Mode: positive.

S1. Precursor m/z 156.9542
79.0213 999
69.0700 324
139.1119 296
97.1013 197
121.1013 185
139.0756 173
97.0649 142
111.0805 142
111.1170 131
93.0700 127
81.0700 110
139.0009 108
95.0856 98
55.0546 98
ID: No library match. No formula scored well. Eluted at 3.4 min.

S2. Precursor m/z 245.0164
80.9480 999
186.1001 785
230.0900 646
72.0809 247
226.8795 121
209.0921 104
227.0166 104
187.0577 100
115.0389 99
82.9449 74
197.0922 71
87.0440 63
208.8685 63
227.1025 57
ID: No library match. No formula scored well. Eluted at 3.0 min.

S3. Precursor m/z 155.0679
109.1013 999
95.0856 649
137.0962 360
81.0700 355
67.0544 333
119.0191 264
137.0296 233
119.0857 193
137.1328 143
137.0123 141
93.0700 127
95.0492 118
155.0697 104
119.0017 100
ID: Ion formula probably C6H12NaO3+. Much of the strong signal is not assigned to this ion. Eluted at 3.1 min.

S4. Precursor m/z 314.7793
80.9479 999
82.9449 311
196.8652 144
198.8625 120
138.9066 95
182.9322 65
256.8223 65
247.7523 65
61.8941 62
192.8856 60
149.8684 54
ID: Likely inorganic or metal-containing ion. Eluted at 3.1 min.

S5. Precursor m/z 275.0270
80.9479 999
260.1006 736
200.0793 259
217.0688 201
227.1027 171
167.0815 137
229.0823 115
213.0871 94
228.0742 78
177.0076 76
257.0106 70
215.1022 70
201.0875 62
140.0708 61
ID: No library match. No formula scored well. Eluted at 2.7 min.

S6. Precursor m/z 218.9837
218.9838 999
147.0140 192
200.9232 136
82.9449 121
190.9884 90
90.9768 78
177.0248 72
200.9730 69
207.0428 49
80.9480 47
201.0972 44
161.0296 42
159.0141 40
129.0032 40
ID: Ion formula probably C7H4N2NaO3S+. The call may need more than this one scan. Eluted at 2.6 min.

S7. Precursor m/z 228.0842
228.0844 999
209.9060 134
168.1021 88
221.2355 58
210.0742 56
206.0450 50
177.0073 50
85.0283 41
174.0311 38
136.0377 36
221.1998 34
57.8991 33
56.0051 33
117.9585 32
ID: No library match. No formula scored well. Losses from the precursor: H2O to 210.0742. Fragments with one fitting formula: 85.0283 C4H5O2+. Eluted at 3.4 min.

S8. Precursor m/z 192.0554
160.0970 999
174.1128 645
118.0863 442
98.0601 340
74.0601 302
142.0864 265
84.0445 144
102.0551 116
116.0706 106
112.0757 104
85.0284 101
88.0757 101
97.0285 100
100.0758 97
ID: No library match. No formula scored well. Fragments with one fitting formula: 118.0863 C5H12NO2+, 116.0706 C5H10NO2+, 112.0757 C6H10NO+, 102.0551 C4H8NO2+, 100.0758 C5H10NO+, 98.0601 C5H8NO+, 97.0285 C5H5O2+, 88.0757 C4H10NO+, 85.0284 C4H5O2+, 84.0445 C4H6NO+, 74.0601 C3H8NO+. Eluted at 2.7 min.

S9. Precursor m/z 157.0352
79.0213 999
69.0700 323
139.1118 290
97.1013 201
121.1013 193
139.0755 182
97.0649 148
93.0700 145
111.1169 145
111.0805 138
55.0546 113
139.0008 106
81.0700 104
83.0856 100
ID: Ion formula probably C4H13O2S2+. Much of the strong signal is not assigned to this ion. Eluted at 3.2 min.

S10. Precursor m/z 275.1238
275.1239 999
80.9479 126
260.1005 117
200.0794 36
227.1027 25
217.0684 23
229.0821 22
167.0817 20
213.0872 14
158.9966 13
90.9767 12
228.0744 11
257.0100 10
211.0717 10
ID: Likely formula C11H18N2O6 ([M+H]+, ion C11H19N2O6+). Class: Carboxylic acids and derivatives. Eluted at 2.6 min.
Peak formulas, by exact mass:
- 167.0817 C8H11N2O2+
- 200.0794 C8H12N2O4+•
- 211.0717 C9H11N2O4+ (C2H8O2 lost)
- 213.0872 C9H13N2O4+ (C2H6O2 lost)
- 227.1027 C10H15N2O4+ (CH4O2 lost)
- 229.0821 C9H13N2O5+ (C2H6O lost)
- 260.1005 C10H16N2O6+•
- 275.1239 C11H19N2O6+ (precursor)
Candidates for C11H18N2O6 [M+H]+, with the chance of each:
- Palythine-serine, COC1=C(NC(CO)C(=O)O)CC(O)(CO)CC1=N (0.30)
- COC1=C(NCO)CC(O)(CO)CC1=NCC(=O)O (in silico) (0.03)
- other (0.67)

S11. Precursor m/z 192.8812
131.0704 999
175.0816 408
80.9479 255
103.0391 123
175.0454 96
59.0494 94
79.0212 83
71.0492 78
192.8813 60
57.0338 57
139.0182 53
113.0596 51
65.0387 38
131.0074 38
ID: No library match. No formula scored well. Eluted at 3.2 min.

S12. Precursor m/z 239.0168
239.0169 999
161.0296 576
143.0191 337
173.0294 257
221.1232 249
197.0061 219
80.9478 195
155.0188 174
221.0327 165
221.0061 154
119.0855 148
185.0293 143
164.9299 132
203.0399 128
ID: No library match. No formula scored well. Losses from the precursor: H2O to 221.0061, HCl to 203.0399, C2H2O to 197.0061. Eluted at 2.8 min.

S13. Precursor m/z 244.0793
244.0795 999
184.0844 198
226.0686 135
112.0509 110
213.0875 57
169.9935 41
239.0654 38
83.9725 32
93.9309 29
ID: Ion formula probably C8H15NNaO6+. Another ion of the same compound would help confirm this. Eluted at 3.1 min.

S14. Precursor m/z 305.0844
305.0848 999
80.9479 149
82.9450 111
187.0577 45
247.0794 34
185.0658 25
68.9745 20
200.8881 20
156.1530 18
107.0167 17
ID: Likely formula C10H18O9 ([M+Na]+, ion C10H18NaO9+). Eluted at 2.6 min.

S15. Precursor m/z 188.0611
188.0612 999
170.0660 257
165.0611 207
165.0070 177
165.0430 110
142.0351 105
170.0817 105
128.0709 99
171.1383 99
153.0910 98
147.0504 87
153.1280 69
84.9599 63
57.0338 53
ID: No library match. No formula scored well. Fragments with one fitting formula: 153.0910 C9H13O2+, 128.0709 C6H10NO2+. Eluted at 2.5 min.

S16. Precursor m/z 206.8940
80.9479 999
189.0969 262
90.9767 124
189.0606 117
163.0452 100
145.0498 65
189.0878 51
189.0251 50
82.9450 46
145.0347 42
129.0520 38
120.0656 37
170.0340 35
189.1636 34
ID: Reads as salt cluster ion (CHO2Cl2Na4+). Eluted at 2.6 min.

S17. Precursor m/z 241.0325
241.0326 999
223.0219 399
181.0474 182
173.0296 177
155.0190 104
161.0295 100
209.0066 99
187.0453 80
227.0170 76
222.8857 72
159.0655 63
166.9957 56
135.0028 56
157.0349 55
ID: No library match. No formula scored well. Losses from the precursor: H2O to 223.0219, CH4O to 209.0066. Eluted at 2.8 min.

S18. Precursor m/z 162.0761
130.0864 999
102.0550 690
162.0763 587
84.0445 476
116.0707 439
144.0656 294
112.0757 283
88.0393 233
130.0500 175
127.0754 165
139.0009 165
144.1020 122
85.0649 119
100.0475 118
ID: Likely formula C6H11NO4 ([M+H]+, ion C6H12NO4+). Eluted at 3.1 min.
Peak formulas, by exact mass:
- 84.0445 C4H6NO+ (C2H6O3 lost)
- 85.0649 C5H9O+ (CH3NO3 lost)
- 88.0393 C3H6NO2+ (C3H6O2 lost)
- 102.0550 C4H8NO2+ (C2H4O2 lost)
- 116.0707 C5H10NO2+ (CH2O2 lost)
- 130.0500 C5H8NO3+ (CH4O lost)
- 144.0656 C6H10NO3+ (H2O lost)
- 162.0763 C6H12NO4+ (precursor)

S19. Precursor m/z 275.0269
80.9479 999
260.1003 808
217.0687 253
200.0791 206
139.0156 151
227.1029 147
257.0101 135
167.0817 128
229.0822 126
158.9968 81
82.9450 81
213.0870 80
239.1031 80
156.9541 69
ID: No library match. No formula scored well. Eluted at 3.1 min.

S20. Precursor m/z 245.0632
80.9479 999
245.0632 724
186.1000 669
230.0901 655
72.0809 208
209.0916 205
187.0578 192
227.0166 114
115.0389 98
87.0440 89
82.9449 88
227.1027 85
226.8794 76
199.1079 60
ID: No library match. No formula scored well. Fragments with one fitting formula: 115.0389 C5H7O3+, 87.0440 C4H7O2+. Eluted at 3.4 min.

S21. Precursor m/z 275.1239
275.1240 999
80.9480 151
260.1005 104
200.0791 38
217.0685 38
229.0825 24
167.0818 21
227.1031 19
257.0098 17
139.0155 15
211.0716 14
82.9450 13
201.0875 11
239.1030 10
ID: Likely formula C11H18N2O6 ([M+H]+, ion C11H19N2O6+). Eluted at 3.3 min.

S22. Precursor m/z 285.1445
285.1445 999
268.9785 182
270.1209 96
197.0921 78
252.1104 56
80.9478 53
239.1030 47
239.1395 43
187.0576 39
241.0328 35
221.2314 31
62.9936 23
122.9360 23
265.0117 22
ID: Ion formula probably C13H21N2O5+. Eluted at 3.0 min.

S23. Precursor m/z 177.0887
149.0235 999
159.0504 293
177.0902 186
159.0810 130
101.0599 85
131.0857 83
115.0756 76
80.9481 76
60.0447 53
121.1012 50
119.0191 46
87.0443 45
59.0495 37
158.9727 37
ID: The ion is C9H14NaO2+. Another ion of the same compound would help confirm this. Much of the strong signal is not assigned to this ion. Eluted at 3.1 min.

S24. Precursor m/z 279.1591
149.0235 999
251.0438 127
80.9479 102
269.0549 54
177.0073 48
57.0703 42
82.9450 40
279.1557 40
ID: Likely formula C16H22O4 ([M+H]+, ion C16H23O4+). Class: Benzene and substituted derivatives. Eluted at 2.6 min.
Peak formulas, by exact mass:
- 57.0703 C4H9+
- 149.0235 C8H5O3+
Candidates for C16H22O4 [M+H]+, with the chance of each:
- Diisobutyl phthalate, CC(C)COC(=O)c1ccccc1C(=O)OCC(C)C (0.11)
- Dibutyl phthalate, CCCCOC(=O)c1ccccc1C(=O)OCCCC (0.09)
- Octyl hydrogen phthalate, CCCCCCCCOC(=O)c1ccccc1C(=O)O (0.08)
- other (0.72)

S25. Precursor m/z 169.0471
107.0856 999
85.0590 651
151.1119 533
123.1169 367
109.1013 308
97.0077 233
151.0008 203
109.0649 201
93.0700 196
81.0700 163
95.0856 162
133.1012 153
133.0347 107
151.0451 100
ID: Ion formula probably C6H10NaO4+. Much of the strong signal is not assigned to this ion. Eluted at 3.4 min.

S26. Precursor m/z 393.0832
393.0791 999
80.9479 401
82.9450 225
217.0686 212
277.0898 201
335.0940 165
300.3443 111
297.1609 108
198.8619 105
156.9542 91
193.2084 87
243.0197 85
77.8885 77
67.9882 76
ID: Likely metal adduct ion. Eluted at 3.3 min.

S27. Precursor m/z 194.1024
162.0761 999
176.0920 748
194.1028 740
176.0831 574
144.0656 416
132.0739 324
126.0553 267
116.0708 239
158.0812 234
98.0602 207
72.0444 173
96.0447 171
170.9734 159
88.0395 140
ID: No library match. No formula scored well. Losses from the precursor: H2O to 176.0920, CH4O to 162.0761, 2 H2O to 158.0812. Fragments with one fitting formula: 162.0761 C6H12NO4+, 116.0708 C5H10NO2+, 88.0395 C3H6NO2+, 72.0444 C3H6NO+. Eluted at 2.5 min.

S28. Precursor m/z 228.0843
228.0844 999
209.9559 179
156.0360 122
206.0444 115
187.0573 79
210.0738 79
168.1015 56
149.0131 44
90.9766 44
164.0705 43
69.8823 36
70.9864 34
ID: Ion formula probably C8H15NNaO5+. The call may need more than this one scan. Eluted at 2.5 min.

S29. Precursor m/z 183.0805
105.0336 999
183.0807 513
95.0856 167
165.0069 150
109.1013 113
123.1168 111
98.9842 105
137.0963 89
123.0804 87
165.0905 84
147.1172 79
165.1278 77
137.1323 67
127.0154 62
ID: Tentatively Benzophenone, O=C(c1ccccc1)c1ccccc1 or a related isomer (C13H10O, [M+H]+). Eluted at 3.0 min.
Peak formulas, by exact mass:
- 105.0336 C7H5O+ (C6H6 lost)
- 183.0807 C13H11O+ (precursor)
Candidates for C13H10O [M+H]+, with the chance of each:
- Benzophenone, O=C(c1ccccc1)c1ccccc1 (0.32)
- other (0.68)

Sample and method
Source given for the study: environmental samples
Preparation in this study: PPL solid-phase extraction of DOM; reversed-phase LC-MS/MS, mostly positive mode, on Orbitrap instruments (Q Exactive, Q Exactive HF, LTQ Orbitrap Elite, ID-X).
Study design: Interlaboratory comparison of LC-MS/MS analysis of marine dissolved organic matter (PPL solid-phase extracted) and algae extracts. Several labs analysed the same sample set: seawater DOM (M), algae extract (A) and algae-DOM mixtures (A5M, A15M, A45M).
Run details: extract: PPL solid-phase extraction; material: algae extract 5% in marine DOM; method: laboratory 24
Dataset: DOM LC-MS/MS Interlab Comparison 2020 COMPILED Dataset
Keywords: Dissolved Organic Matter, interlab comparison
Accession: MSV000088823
